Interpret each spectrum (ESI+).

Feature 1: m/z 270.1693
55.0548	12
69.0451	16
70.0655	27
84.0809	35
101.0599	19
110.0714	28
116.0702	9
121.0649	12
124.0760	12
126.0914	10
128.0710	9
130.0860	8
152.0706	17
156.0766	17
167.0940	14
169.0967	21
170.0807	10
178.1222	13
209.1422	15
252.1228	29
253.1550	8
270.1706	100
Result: Small ions: 152.0706 C8H10NO2+, 128.0710 C6H10NO2+, 126.0914 C7H12NO+, 124.0760 C7H10NO+, 121.0649 C8H9O+, 116.0702 C5H10NO2+, 110.0714 C5H8N3+, 101.0599 C5H9O2+, 84.0809 C5H10N+, 70.0655 C4H8N+, 69.0451 C3H5N2+, 55.0548 C4H7+. Often a marker: 110.0714 (histidine immonium), 84.0809 (lysine or pipecolate immonium), 70.0655 (proline immonium); isomers are possible. Observed at 28 s.

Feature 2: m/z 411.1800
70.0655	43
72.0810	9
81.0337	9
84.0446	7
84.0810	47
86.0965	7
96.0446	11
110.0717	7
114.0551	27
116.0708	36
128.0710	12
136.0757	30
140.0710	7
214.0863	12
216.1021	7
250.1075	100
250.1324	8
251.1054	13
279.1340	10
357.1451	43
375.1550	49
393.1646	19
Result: Small ions: 140.0710 C7H10NO2+, 136.0757 C8H10NO+, 128.0710 C6H10NO2+, 116.0708 C5H10NO2+, 114.0551 C5H8NO2+, 96.0446 C5H6NO+, 86.0965 C5H12N+, 84.0810 C5H10N+, 84.0446 C4H6NO+, 81.0337 C5H5O+, 72.0810 C4H10N+, 70.0655 C4H8N+. Often a marker: 136.0757 (tyrosine immonium), 84.0810 (lysine or pipecolate immonium), 70.0655 (proline immonium); isomers are possible. Observed at 34 s.

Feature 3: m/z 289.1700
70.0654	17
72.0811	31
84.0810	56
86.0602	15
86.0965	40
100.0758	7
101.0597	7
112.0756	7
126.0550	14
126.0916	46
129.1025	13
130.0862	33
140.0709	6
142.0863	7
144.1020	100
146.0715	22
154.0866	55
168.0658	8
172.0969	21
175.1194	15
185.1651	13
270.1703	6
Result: Small ions: 154.0866 C8H12NO2+, 144.1020 C7H14NO2+, 142.0863 C7H12NO2+, 140.0709 C7H10NO2+, 130.0862 C6H12NO2+, 129.1025 C6H13N2O+, 126.0916 C7H12NO+, 126.0550 C6H8NO2+, 112.0756 C6H10NO+, 100.0758 C5H10NO+, 86.0965 C5H12N+, 86.0602 C4H8NO+, 84.0810 C5H10N+, 72.0811 C4H10N+, 70.0654 C4H8N+. Often a marker: 86.0965 (leucine or isoleucine immonium), 84.0810 (lysine or pipecolate immonium), 70.0654 (proline immonium); isomers are possible. Observed at 33 s.

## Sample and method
Organism: Mus musculus
Instrument: Q Exactive
Preparation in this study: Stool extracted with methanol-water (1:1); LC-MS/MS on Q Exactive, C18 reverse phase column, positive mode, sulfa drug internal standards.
Material: stool
Latitude and longitude as deposited: 42.06 N, 87.67 W
Extract: methanol-water (1:1)
Treatment: MV
Strain: C57BL/6N
Sleep: sleep deprivation
Method: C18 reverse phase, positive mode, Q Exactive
Time: necropsy
Data set: ONR Primary - Stool
Tags: sleep, GNPS, ONR, Stool, Metabolomics
MassIVE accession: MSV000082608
